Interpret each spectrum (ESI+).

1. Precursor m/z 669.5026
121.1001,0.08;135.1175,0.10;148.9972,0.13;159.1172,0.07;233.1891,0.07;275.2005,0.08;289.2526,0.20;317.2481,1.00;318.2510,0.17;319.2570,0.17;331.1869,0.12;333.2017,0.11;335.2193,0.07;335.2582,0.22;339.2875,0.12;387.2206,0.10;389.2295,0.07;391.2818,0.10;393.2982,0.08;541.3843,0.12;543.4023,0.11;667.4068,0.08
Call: By mass alone: 159.1172 C12H15+, 135.1175 C10H15+. Ranked ion formulas (unconfirmed): C35H70N2NaO8+ (score 0.17, explains 78%). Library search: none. Elutes at 601 s.

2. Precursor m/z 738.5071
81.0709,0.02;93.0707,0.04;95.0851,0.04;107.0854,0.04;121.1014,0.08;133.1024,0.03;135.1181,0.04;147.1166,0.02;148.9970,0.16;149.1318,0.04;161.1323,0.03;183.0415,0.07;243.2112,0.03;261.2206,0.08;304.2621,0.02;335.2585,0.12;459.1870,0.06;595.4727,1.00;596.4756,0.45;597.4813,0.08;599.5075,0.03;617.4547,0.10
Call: Peaks explained: 617.4547 C34H66O7P+, 595.4727 C39H63O4+, 335.2585 C21H35O3+, 121.1014 C9H13+. Tentative composition C41H73NO8P+. (p = 0.71). Elutes at 732 s.

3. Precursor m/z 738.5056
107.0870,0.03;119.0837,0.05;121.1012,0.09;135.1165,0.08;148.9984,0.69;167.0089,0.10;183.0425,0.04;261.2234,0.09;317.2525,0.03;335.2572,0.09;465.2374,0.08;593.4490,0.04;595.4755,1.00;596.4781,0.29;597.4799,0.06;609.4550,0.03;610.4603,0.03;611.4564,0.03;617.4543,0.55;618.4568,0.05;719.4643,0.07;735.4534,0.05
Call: By mass alone: 135.1165 C10H15+, 121.1012 C9H13+. Formula: undetermined. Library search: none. Elutes at 691 s.

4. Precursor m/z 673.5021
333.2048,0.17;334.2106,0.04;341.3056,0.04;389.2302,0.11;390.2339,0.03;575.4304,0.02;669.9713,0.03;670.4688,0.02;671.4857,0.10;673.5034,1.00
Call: Fragment formulas: 389.2302 C21H34NaO5+, 341.3056 C21H41O3+. Tentative composition C39H70NaO7+. (p = 0.67). Elutes at 615 s.

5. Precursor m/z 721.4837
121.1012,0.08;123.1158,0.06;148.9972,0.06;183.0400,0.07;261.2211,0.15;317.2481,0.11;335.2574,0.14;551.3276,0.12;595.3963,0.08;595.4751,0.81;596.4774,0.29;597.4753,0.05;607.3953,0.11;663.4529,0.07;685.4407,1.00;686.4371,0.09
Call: Tentative composition C41H70O8P+. This ion alone may not settle the call. Elutes at 691 s.

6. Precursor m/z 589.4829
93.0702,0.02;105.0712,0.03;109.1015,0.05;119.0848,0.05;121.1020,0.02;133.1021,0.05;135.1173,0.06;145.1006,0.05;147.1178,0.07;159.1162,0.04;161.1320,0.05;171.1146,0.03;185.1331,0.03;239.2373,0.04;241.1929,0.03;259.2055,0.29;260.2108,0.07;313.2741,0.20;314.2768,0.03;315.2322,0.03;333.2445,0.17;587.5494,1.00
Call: Peaks explained: 313.2741 C19H37O3+, 259.2055 C18H27O+. Tentative composition C37H65O5+. Elutes at 610 s.

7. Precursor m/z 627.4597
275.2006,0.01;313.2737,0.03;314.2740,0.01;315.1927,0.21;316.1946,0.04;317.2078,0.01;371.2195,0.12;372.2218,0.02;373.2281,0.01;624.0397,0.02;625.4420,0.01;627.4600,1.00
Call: Tentative composition C37H64NaO6+. Elutes at 615 s.

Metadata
Source given for the study: food metagenome
Acquired on: maXis
Preparation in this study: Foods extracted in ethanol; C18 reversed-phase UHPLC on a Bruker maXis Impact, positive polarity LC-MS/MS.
Material: food
Method: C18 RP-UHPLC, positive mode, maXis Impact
Dose: 10x dilution
Extract: ethanol
Project: FOOD Project - Plate 1
